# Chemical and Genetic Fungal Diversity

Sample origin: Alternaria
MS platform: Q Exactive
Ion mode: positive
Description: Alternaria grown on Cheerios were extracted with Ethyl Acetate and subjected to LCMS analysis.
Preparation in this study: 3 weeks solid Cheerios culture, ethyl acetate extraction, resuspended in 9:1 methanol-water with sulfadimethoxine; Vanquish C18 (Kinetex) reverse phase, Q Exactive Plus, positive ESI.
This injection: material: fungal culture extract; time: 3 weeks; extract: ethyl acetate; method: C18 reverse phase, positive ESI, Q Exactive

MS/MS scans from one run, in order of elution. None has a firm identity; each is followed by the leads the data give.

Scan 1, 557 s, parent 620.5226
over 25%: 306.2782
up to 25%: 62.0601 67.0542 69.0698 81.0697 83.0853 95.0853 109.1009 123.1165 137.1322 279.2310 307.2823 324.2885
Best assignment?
Ion formula probably C38H70NO5+. (p = 0.87).
Peak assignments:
- 62.0601 C2H8NO+
- 67.0542 C5H7+
- 81.0697 C6H9+
- 95.0853 C7H11+
- 109.1009 C8H13+
- 123.1165 C9H15+
- 279.2310 C18H31O2+
- 306.2782 C20H36NO+
- 324.2885 C20H38NO2+

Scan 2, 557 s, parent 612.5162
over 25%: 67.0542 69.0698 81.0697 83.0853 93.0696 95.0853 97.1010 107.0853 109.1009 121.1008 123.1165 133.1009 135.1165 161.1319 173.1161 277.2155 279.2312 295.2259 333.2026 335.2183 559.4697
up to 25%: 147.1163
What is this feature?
C36H70NO6+; most likely C36H66O6 as [M+NH4]+. No structure assigned. This scan alone may not settle the call. (p = 0.75).
Peak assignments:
- 67.0542 C5H7+
- 69.0698 C5H9+
- 81.0697 C6H9+
- 83.0853 C6H11+
- 93.0696 C7H9+
- 95.0853 C7H11+
- 97.1010 C7H13+
- 107.0853 C8H11+
- 109.1009 C8H13+
- 121.1008 C9H13+
- 123.1165 C9H15+
- 133.1009 C10H13+
- 135.1165 C10H15+
- 147.1163 C11H15+
- 161.1319 C12H17+
- 173.1161 C9H17O3+
- 277.2155 C18H29O2+
- 279.2312 C18H31O2+
- 295.2259 C18H31O3+
- 559.4697 C36H63O4+ (loss of 2 H2O + NH3)

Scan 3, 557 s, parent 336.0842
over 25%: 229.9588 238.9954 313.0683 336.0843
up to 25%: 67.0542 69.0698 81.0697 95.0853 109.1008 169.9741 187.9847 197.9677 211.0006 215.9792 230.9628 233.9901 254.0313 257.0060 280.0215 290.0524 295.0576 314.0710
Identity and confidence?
By mass alone: 95.0853 C7H11+, 81.0697 C6H9+.

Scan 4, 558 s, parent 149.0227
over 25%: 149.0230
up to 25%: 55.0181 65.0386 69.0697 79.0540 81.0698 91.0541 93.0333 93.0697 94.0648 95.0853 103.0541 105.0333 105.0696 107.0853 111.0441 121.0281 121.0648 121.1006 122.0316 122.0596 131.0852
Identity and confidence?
Composition C8H5O3+; not identified further.

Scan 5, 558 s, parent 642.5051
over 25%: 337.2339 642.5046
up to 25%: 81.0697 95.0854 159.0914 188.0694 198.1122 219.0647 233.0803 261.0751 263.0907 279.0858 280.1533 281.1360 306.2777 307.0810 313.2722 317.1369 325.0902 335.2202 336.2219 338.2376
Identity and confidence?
Ion formula probably C38H69NNaO5+. Another ion of the same compound would help confirm this. (p = 0.86).
Peak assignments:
- 81.0697 C6H9+
- 95.0854 C7H11+
- 188.0694 C11H10NO2+
- 198.1122 C10H16NO3+
- 219.0647 C12H11O4+
- 233.0803 C13H13O4+
- 281.1360 C13H22NaO5+
- 306.2777 C20H36NO+
- 335.2202 C20H31O4+
- 337.2339 C18H34NaO4+
- 642.5046 precursor

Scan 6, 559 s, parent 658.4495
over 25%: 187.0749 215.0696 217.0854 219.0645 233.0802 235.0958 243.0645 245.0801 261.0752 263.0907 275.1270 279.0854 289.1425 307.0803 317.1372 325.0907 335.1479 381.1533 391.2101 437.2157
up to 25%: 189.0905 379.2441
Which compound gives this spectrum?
Ion formula probably C35H64NO10+. (p = 0.67).
Peak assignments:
- 187.0749 C12H11O2+
- 189.0905 C12H13O2+
- 215.0696 C13H11O3+
- 217.0854 C13H13O3+
- 219.0645 C12H11O4+
- 233.0802 C13H13O4+
- 235.0958 C13H15O4+
- 243.0645 C14H11O4+
- 245.0801 C14H13O4+
- 261.0752 C14H13O5+
- 263.0907 C14H15O5+
- 275.1270 C16H19O4+
- 279.0854 C14H15O6+
- 289.1425 C17H21O4+
- 307.0803 C15H15O7+
- 317.1372 C18H21O5+
- 325.0907 C15H17O8+
- 335.1479 C18H23O6+

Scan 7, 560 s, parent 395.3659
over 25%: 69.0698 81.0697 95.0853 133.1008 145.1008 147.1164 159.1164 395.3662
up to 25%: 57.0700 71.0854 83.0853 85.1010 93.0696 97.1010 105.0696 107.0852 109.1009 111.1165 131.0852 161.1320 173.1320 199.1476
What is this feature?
C29H47+; most likely C29H50O2 as [M+H-2H2O]+. No structure assigned. (p = 0.86).
Peak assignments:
- 57.0700 C4H9+
- 69.0698 C5H9+
- 71.0854 C5H11+
- 81.0697 C6H9+
- 83.0853 C6H11+
- 85.1010 C6H13+
- 93.0696 C7H9+
- 95.0853 C7H11+
- 97.1010 C7H13+
- 105.0696 C8H9+
- 107.0852 C8H11+
- 109.1009 C8H13+
- 111.1165 C8H15+
- 131.0852 C10H11+
- 133.1008 C10H13+
- 145.1008 C11H13+
- 147.1164 C11H15+
- 159.1164 C12H15+
- 161.1320 C12H17+
- 173.1320 C13H17+
- 199.1476 C15H19+
- 395.3662 precursor

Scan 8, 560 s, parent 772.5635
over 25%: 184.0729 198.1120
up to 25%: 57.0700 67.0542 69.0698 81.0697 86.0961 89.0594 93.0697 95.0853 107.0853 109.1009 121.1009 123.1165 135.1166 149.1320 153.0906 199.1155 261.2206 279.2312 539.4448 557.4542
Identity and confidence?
By mass alone: 149.1320 C11H17+, 135.1166 C10H15+, 123.1165 C9H15+, 121.1009 C9H13+, 109.1009 C8H13+, 107.0853 C8H11+, 95.0853 C7H11+, 93.0697 C7H9+, 89.0594 C4H9O2+, 86.0961 C5H12N+, 81.0697 C6H9+, 69.0698 C5H9+, 67.0542 C5H7+.
